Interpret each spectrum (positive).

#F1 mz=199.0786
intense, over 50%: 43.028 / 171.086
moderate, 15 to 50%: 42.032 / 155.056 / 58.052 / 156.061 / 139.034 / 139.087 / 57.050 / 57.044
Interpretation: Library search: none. No formula scored well. Mass differences fit CO to 171.086. By mass alone: 57.044 C2H5N2+, 42.032 C2H4N+. It comes off at 3.0 min. CE 20.

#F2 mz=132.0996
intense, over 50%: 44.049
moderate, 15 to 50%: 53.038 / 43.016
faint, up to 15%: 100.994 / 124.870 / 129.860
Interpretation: Ion formula C6H14NO2+; adduct and structure open. This scan alone may not settle the call. It comes off at 3.0 min. CE 20.
Fragment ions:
- 43.016: C2H3O+ (C4H11NO lost)
- 44.049: C2H6N+ (C4H8O2 lost)
- 53.038: C4H5+ (C2H9NO2 lost)

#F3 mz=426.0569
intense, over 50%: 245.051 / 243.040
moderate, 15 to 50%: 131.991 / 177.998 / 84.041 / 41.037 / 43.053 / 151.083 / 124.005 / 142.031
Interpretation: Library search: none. No formula scored well. By mass alone: 43.053 C3H7+, 41.037 C3H5+. It comes off at 3.1 min. CE 20.

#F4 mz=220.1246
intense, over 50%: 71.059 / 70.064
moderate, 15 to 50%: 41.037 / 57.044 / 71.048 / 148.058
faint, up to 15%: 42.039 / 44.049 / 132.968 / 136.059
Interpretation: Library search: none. No formula scored well. It comes off at 3.1 min. CE 20.

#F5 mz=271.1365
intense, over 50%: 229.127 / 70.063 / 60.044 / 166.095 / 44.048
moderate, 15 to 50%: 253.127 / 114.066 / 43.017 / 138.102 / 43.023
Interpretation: Ion formula probably C11H19N4O4+. This scan alone may not settle the call. It comes off at 3.0 min. CE 20.
Fragment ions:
- 43.017: C2H3O+
- 44.048: C2H6N+
- 60.044: C2H6NO+
- 70.063: C4H8N+
- 114.066: C4H8N3O+
- 138.102: C7H12N3+
- 166.095: C8H12N3O+
- 229.127: C9H17N4O3+ (C2H2O lost)
- 253.127: C11H17N4O3+ (H2O lost)

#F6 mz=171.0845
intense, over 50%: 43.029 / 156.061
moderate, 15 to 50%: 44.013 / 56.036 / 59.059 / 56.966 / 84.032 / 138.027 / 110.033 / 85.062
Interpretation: Ion formula C6H11N4O2+; adduct and structure open. This scan alone may not settle the call. It comes off at 3.0 min. CE 20.
Fragment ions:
- 44.013: CH2NO+
- 59.059: C2H7N2+
- 110.033: C4H4N3O+ (C2H7NO lost)

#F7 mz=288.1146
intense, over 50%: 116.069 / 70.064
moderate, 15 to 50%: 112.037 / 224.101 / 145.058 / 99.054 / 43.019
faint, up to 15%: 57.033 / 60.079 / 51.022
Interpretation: Ion C11H18N3O6+, likely [M+H]+ of C11H17N3O6; structure open. This scan alone may not settle the call. It comes off at 3.0 min. CE 20.
Fragment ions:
- 43.019: C2H3O+
- 51.022: C4H3+
- 57.033: C3H5O+
- 60.079: C3H10N+
- 70.064: C4H8N+
- 99.054: C4H7N2O+
- 112.037: C5H6NO2+
- 116.069: C5H10NO2+
- 145.058: C5H9N2O3+
- 224.101: C10H14N3O3+ (CH2O2 + H2O lost)
Possible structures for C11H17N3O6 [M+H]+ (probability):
- Asp-Gly-Pro, NC(CC(=O)O)C(=O)NCC(=O)N1CCCC1C(=O)O 20%
- NC(CC(=O)NCC(=O)N1CCCC1C(=O)O)C(=O)O (in silico) 12%
- not listed 68%

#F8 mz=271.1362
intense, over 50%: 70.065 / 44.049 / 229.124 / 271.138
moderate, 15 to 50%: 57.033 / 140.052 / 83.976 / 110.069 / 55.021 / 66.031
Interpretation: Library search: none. No formula scored well. By mass alone: 70.065 C4H8N+, 57.033 C3H5O+, 44.049 C2H6N+. Often a marker: 70.065 (proline immonium); isomers are possible. It comes off at 3.0 min. CE 20.

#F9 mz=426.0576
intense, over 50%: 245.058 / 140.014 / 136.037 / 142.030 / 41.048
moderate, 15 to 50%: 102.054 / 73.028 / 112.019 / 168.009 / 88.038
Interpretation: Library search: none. Ranked ion formulas (unconfirmed): C16H16N3O9S+ 0.14. By mass alone: 102.054 C4H8NO2+, 88.038 C3H6NO2+, 73.028 C3H5O2+. It comes off at 3.0 min. CE 20.

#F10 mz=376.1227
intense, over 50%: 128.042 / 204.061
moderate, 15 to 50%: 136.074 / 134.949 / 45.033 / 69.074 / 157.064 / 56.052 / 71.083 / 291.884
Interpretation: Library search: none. No formula scored well. By mass alone: 71.083 C5H11+, 45.033 C2H5O+. It comes off at 3.0 min. CE 20.

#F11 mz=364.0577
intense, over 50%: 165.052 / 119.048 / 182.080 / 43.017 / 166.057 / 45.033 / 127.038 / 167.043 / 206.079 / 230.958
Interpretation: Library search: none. No formula scored well. By mass alone: 45.033 C2H5O+, 43.017 C2H3O+. It comes off at 3.0 min. CE 20.

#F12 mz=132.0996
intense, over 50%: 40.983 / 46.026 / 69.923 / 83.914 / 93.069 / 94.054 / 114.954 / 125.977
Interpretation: Ion formula C6H14NO2+; adduct and structure open. This scan alone may not settle the call. Some main peaks are unassigned, so the spectrum may be mixed. It comes off at 3.0 min. CE 20.

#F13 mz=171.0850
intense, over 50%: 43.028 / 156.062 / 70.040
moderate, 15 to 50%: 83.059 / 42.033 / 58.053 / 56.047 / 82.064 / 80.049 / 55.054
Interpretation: Ion formula C6H11N4O2+; adduct and structure open. Class: Diazines. This scan alone may not settle the call. It comes off at 3.0 min. CE 20.
Fragment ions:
- 42.033: C2H4N+
- 55.054: C4H7+
- 80.049: C5H6N+ (CH5N3O2 lost)
- 82.064: C5H8N+ (CH3N3O2 lost)
- 83.059: C4H7N2+ (C2H4N2O2 lost)

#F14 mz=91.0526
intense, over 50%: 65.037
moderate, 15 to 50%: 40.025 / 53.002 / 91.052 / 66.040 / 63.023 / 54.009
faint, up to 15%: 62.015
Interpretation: Ion formula C7H7+; adduct and structure open. This scan alone may not settle the call. It comes off at 3.0 min. CE 20.

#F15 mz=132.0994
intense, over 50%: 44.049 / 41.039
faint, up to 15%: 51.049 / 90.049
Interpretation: Ion formula C6H14NO2+; adduct and structure open. This scan alone may not settle the call. It comes off at 3.0 min. CE 20.
Fragment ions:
- 41.039: C3H5+ (C3H9NO2 lost)
- 44.049: C2H6N+ (C4H8O2 lost)
Possible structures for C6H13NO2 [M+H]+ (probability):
- Leucine, CC(C)CC(N)C(=O)O 20%
- Isoleucine, CCC(C)C(N)C(=O)O 3%
- not listed 77%

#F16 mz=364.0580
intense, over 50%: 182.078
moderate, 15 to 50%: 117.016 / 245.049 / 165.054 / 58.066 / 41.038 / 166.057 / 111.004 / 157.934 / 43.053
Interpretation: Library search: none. No formula scored well. By mass alone: 58.066 C3H8N+, 43.053 C3H7+, 41.038 C3H5+. It comes off at 3.0 min. CE 20.

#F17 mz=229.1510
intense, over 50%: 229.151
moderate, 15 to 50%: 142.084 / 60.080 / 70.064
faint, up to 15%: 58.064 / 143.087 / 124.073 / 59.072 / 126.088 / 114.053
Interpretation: Tentatively Tmap, CC(C(=O)N1CCCC1C(=O)[O-])[N+](C)(C)C (C11H21N2O3, [M]+). Class: Carboxylic acids and derivatives. It comes off at 3.0 min. CE 20.
Fragment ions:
- 58.064: C3H8N+
- 60.080: C3H10N+
- 70.064: C4H8N+
- 114.053: C5H8NO2+
- 142.084: C7H12NO2+ (C4H9NO lost)
- 229.151: precursor
Possible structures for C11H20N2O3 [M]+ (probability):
- Tmap, CC(C(=O)N1CCCC1C(=O)[O-])[N+](C)(C)C 69%
- not listed 31%

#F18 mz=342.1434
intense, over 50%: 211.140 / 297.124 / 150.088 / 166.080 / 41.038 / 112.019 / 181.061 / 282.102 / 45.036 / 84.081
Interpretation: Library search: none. No formula scored well. Mass differences fit CH3NO to 297.124. By mass alone: 84.081 C5H10N+, 41.038 C3H5+. Often a marker: 84.081 (lysine or pipecolate immonium); isomers are possible. It comes off at 3.0 min. CE 20.

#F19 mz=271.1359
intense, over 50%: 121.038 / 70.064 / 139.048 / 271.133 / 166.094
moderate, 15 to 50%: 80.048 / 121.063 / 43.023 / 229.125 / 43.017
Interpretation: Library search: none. Ranked ion formulas (unconfirmed): C9H20N4NaO4+ 0.10. Mass differences fit C2H2O to 229.125. By mass alone: 70.064 C4H8N+, 43.017 C2H3O+. Often a marker: 70.064 (proline immonium); isomers are possible. It comes off at 3.0 min. CE 20.

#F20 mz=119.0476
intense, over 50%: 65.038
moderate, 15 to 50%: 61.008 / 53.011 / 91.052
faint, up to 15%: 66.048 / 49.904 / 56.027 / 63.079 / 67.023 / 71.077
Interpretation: Ion formula probably C8H7O+. This scan alone may not settle the call. It comes off at 3.0 min. CE 20.
Fragment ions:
- 65.038: C5H5+ (C3H2O lost)
- 91.052: C7H7+ (CO lost)
Possible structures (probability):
- Phenylacetic acid, O=C(O)Cc1ccccc1 as [M+H-H2O]+ 8%
- Benzofuran, c1ccc2occc2c1 as [M+H]+ 5%
- not listed 87%

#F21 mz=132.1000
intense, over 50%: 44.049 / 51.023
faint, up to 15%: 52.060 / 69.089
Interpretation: Ion formula probably C6H14NO2+. It comes off at 3.0 min. CE 20.
Fragment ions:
- 44.049: C2H6N+ (C4H8O2 lost)
- 51.023: C4H3+ (C2H11NO2 lost)
Possible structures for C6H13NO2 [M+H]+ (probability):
- Isoleucine, CCC(C)C(N)C(=O)O 11%
- not listed 89%

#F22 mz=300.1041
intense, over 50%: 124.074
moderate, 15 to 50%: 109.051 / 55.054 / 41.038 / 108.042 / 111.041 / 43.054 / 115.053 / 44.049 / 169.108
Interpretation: Ion formula probably C13H18NO7+. This scan alone may not settle the call. It comes off at 3.0 min. CE 20.
Fragment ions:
- 41.038: C3H5+
- 43.054: C3H7+
- 44.049: C2H6N+
- 55.054: C4H7+
- 108.042: C6H6NO+
- 115.053: C9H7+
- 124.074: C7H10NO+

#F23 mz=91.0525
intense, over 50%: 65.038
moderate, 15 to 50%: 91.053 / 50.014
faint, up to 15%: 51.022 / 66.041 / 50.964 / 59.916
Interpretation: Ion formula C7H7+; adduct and structure open. This scan alone may not settle the call. It comes off at 3.0 min. CE 20.
Fragment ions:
- 51.022: C4H3+ (C3H4 lost)
- 65.038: C5H5+ (C2H2 lost)
- 91.053: precursor

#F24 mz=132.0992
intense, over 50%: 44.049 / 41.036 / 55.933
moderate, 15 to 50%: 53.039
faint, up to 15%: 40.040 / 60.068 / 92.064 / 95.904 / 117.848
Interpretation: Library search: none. No formula scored well. Mass differences fit C3H9NO2 to 41.036. By mass alone: 44.049 C2H6N+. It comes off at 3.0 min. CE 20.

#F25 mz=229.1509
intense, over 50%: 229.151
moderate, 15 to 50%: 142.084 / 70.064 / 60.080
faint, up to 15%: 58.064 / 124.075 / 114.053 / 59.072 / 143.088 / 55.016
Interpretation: Tentatively Tmap, CC(C(=O)N1CCCC1C(=O)[O-])[N+](C)(C)C (C11H21N2O3, [M]+). Class: Carboxylic acids and derivatives. It comes off at 3.0 min. CE 20.
Fragment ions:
- 55.016: C3H3O+
- 58.064: C3H8N+
- 60.080: C3H10N+
- 70.064: C4H8N+
- 114.053: C5H8NO2+
- 124.075: C7H10NO+
- 142.084: C7H12NO2+ (C4H9NO lost)
- 229.151: precursor
Possible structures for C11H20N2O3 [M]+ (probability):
- Tmap, CC(C(=O)N1CCCC1C(=O)[O-])[N+](C)(C)C 70%
- not listed 30%

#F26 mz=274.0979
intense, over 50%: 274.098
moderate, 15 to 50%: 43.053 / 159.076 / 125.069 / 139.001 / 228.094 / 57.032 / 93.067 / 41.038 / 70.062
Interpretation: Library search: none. No formula scored well. Mass differences fit CH2O2 to 228.094. By mass alone: 57.032 C3H5O+, 43.053 C3H7+, 41.038 C3H5+. It comes off at 3.0 min. CE 20.

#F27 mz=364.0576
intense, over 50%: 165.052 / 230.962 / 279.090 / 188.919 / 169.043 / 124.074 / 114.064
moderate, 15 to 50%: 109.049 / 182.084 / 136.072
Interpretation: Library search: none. No formula scored well. By mass alone: 114.064 C4H8N3O+. It comes off at 3.0 min. CE 20.

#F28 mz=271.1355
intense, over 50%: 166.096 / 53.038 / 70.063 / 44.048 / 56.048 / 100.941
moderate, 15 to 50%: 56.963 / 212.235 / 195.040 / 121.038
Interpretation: Ion formula probably C11H19N4O4+. This scan alone may not settle the call. It comes off at 3.0 min. CE 20.
Fragment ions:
- 44.048: C2H6N+
- 53.038: C4H5+
- 56.048: C3H6N+
- 70.063: C4H8N+
- 121.038: C6H5N2O+
- 166.096: C8H12N3O+

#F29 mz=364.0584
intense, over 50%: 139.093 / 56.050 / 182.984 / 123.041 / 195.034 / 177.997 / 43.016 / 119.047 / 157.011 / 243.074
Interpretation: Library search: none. No formula scored well. By mass alone: 56.050 C3H6N+, 43.016 C2H3O+. It comes off at 3.0 min. CE 20.

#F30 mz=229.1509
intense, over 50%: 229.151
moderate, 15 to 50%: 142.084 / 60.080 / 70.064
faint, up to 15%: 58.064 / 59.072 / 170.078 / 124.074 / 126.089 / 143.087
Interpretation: Tentatively Tmap, CC(C(=O)N1CCCC1C(=O)[O-])[N+](C)(C)C (C11H21N2O3, [M]+). Class: Carboxylic acids and derivatives. It comes off at 3.0 min. CE 20.
Fragment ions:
- 58.064: C3H8N+
- 60.080: C3H10N+
- 70.064: C4H8N+
- 124.074: C7H10NO+
- 126.089: C7H12NO+
- 142.084: C7H12NO2+ (C4H9NO lost)
- 229.151: precursor
Possible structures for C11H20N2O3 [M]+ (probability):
- Tmap, CC(C(=O)N1CCCC1C(=O)[O-])[N+](C)(C)C 69%
- not listed 31%

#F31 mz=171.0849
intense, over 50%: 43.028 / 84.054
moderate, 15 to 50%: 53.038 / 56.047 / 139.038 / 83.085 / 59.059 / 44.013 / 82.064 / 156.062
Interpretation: Ion formula C6H11N4O2+; adduct and structure open. This scan alone may not settle the call. It comes off at 3.0 min. CE 20.
Fragment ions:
- 44.013: CH2NO+
- 53.038: C4H5+
- 56.047: C3H6N+
- 59.059: C2H7N2+
- 82.064: C5H8N+ (CH3N3O2 lost)
- 84.054: C3H6N3+ (C3H5NO2 lost)

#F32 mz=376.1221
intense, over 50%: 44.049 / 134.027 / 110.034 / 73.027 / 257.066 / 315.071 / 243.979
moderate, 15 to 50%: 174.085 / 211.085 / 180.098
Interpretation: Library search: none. Ranked ion formulas (unconfirmed): C12H24N3NaO7P+ 0.17. By mass alone: 73.027 C3H5O2+, 44.049 C2H6N+. It comes off at 3.1 min. CE 20.

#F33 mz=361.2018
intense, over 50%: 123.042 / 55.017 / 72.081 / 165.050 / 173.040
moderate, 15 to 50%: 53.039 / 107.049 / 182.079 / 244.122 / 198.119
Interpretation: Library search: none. No formula scored well. By mass alone: 72.081 C4H10N+, 55.017 C3H3O+. It comes off at 3.1 min. CE 20.

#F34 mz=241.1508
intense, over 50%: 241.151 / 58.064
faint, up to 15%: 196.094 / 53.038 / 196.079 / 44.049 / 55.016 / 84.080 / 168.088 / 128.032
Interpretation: Ion formula probably C12H21N2O3+. This scan alone may not settle the call. It comes off at 3.1 min. CE 20.
Fragment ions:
- 44.049: C2H6N+
- 53.038: C4H5+
- 55.016: C3H3O+
- 58.064: C3H8N+
- 84.080: C5H10N+
- 128.032: C5H6NO3+
- 196.094: C10H14NO3+ (C2H7N lost)
- 241.151: precursor

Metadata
Source: Homo sapiens
Mass spectrometer: Bruker TIMS tof MS
Study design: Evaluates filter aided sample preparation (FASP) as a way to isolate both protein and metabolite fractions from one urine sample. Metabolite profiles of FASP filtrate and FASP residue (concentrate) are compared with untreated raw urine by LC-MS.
Sample metadata: extract: untreated raw urine; material: urine; sample source: Urine; factor: Metabolite peak Area; chromatography: Reversed phase; Bruker Intensity Solo 1.8 C18-2 (2.1 × 100 mm 1.8 μm 90 Å)
Project: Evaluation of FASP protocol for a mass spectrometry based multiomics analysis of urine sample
